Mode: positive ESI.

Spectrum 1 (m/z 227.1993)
85.0981: 15, 109.1027: 27, 111.0796: 24 C7H11O+,
125.0956: 18 C8H13O+, 135.1183: 17, 139.1121: 41 C9H15O+ loss of C5H12O,
153.1252: 34, 191.1784: 100 C14H23+ loss of 2 H2O, 209.1890: 80 C14H25O+ loss of H2O,
227.1991: 29 C14H27O2+ precursor
ID: C14H27O2+; most likely C14H26O2 as [M+H]+. No structure assigned. This scan alone may not settle the call. (p = 0.83). Observed at 5.4 min.
Structure candidates for C14H26O2 [M+H]+, most likely first: delta-Tetradecalactone, CCCCCCCCCC1CCCC(=O)O1 (17%) | none of these (83%)

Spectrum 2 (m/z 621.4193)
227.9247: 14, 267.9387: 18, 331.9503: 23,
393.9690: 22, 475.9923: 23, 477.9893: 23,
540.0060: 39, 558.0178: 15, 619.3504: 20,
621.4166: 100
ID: Best ion formula, uncertain: C30H62NaO11+. This ion alone may not settle the call. Some main peaks are unassigned, so the spectrum may be mixed. Observed at 5.1 min.

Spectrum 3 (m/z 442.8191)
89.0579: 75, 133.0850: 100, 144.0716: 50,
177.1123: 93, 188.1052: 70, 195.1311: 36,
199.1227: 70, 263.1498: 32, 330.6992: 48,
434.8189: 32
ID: No confident formula. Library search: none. Observed at 7.4 min.

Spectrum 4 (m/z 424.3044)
245.1512: 18, 271.1616: 13, 335.2349: 36 C24H31O+ loss of H11NO4,
336.2462: 14 C24H32O+•, 353.2460: 100 C24H33O2+ loss of H9NO3, 354.2492: 23,
371.2563: 42 C24H35O3+ loss of 2 H2O + NH3, 372.2603: 12, 389.2679: 49 C24H37O4+ loss of H2O + NH3,
424.3091: 15 C24H42NO5+ precursor
ID: [M+NH4]+ of C24H38O5; best candidate, uncertain: 7-Ketodeoxycholic acid, CC(CCC(=O)O)C1CCC2C3C(=O)CC4CC(O)CCC4(C)C3CC(O)C12C. Likely class: Steroids and steroid derivatives. (p = 0.64). Observed at 4.4 min.
Structure candidates for C24H38O5 [M+NH4]+, most likely first: 7-Ketodeoxycholic acid, CC(CCC(=O)O)C1CCC2C3C(=O)CC4CC(O)CCC4(C)C3CC(O)C12C (64%) | none of these (36%)

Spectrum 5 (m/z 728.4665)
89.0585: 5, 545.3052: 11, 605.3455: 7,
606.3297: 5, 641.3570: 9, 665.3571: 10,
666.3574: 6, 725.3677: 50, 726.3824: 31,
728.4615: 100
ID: By mass alone: 89.0585 C4H9O2+. No confident formula. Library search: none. Observed at 6.4 min.

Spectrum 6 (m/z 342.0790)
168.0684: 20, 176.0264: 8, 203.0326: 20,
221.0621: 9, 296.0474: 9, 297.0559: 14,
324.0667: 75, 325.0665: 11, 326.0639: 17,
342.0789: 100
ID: Mass differences fit H2O to 324.0667, CH3NO to 297.0559. No confident formula. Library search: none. Observed at 3.7 min.

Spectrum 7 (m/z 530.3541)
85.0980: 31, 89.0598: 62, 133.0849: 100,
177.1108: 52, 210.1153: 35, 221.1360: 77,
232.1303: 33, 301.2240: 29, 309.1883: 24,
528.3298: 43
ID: By mass alone: 89.0598 C4H9O2+. Commonly read as 89.0598 (polyethylene glycol unit), though other structures fit. No confident formula. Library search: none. Observed at 6.8 min.

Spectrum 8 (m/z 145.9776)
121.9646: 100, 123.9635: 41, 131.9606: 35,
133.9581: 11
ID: Likely inorganic or metal-containing ion. (p = 0.80). Observed at 10.4 min.

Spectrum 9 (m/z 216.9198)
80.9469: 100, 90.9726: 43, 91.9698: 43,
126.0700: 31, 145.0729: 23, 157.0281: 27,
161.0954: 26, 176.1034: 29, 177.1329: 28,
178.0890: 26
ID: Likely inorganic or metal-containing ion. This scan alone may not settle the call. (p = 0.73). Observed at 9.8 min.

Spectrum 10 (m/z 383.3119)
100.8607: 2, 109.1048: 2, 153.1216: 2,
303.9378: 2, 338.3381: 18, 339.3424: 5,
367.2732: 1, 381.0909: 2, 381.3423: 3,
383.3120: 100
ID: Best ion formula, uncertain: C21H44NaO4+. This ion alone may not settle the call. Observed at 7.7 min.

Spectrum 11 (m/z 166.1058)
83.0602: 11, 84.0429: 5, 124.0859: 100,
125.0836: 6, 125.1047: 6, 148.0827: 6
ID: By mass alone: 124.0859 C6H10N3+, 83.0602 C4H7N2+. No confident formula. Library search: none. Observed at 9.9 min.

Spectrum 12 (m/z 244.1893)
83.0863: 7 C6H11+, 107.0843: 7 C8H11+, 163.0771: 7,
163.1458: 10, 180.1724: 8, 198.1873: 8,
208.1702: 12 C13H22NO+ loss of 2 H2O, 213.0786: 6, 226.1794: 100 C13H24NO2+ loss of H2O,
227.1838: 25
ID: C13H26NO3+; most likely C13H25NO3 as [M+H]+. No structure assigned. (p = 0.72). Observed at 4.2 min.

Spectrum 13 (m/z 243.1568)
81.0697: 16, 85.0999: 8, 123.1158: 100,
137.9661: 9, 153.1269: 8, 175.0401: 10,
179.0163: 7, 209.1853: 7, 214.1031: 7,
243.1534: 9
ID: By mass alone: 123.1158 C9H15+. No confident formula. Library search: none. Observed at 5.1 min.

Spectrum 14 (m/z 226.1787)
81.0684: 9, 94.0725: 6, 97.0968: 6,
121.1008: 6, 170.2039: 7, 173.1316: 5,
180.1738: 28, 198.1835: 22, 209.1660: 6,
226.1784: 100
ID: Ion formula C13H24NO2+; adduct and structure open. This scan alone may not settle the call. Observed at 4.2 min.

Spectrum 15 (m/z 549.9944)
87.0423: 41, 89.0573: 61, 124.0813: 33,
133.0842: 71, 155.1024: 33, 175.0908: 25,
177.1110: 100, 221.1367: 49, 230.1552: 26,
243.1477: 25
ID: No confident formula. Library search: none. Observed at 4.0 min.

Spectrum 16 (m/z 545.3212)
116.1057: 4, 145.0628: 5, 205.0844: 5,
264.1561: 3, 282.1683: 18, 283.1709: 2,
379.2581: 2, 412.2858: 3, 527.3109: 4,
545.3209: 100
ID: Mass differences fit H2O to 527.3109. No confident formula. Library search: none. Observed at 3.8 min.

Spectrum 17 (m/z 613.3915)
213.1653: 15, 215.1827: 15, 365.3154: 25,
383.3302: 100 C27H43O+, 384.3325: 60, 385.3492: 15,
395.2294: 22, 401.3405: 90 C27H45O2+, 402.3458: 32,
419.3411: 22
ID: Best ion formula, uncertain: C33H57O10+. Likely class: Steroids and steroid derivatives. (p = 0.64). Observed at 4.8 min.
Structure candidates for C33H56O10 [M+H]+, most likely first: cholestane-3,7,12,25-tetrol-3-glucuronide, CC(CCCC(C)(C)O)C1CCC2C3C(O)CC4CC(OC5OC(C(=O)O)C(O)C(O)C5O)CCC4(C)C3CC(O)C12C (22%) | none of these (78%)

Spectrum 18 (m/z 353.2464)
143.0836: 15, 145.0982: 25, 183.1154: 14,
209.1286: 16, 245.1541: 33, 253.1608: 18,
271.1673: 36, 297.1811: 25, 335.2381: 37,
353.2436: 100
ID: Ranked ion formulas (unconfirmed): C24H33O2+, score 0.91. If C24H33O2+: assigned ions: 335.2381 C24H31O+, 271.1673 C18H23O2+, 245.1541 C16H21O2+, 183.1154 C14H15+. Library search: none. Observed at 4.4 min.

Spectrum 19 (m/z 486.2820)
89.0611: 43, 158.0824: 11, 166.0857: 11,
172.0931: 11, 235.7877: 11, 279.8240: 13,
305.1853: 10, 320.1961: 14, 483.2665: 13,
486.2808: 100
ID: Best ion formula, uncertain: C28H40NO6+. This scan alone may not settle the call. Observed at 4.1 min.

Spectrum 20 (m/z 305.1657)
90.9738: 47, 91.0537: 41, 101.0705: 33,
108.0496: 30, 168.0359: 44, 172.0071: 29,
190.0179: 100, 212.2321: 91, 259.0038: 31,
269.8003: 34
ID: By mass alone: 101.0705 C4H9N2O+, 91.0537 C7H7+. Commonly read as 91.0537 (benzyl or tropylium), though other structures fit. No confident formula. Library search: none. Observed at 10.1 min.

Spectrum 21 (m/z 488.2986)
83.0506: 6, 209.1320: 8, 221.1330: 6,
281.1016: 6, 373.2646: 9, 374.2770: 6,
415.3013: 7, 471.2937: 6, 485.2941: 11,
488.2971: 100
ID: Ion formula C26H43NNaO6+; adduct and structure open. This scan alone may not settle the call. Observed at 4.4 min.

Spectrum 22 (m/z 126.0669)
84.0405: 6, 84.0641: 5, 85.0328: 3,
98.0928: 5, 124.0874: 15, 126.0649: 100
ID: Best ion formula, uncertain: C5H8N3O+. Observed at 9.4 min.

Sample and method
Sample origin: Homo sapiens
Instrument: maXis
Study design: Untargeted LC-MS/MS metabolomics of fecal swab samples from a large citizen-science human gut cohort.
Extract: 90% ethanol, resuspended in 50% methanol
Clinical group: unhealthy (not otherwise specified)
Material: feces
Dataset: AmericanGut3K dataset
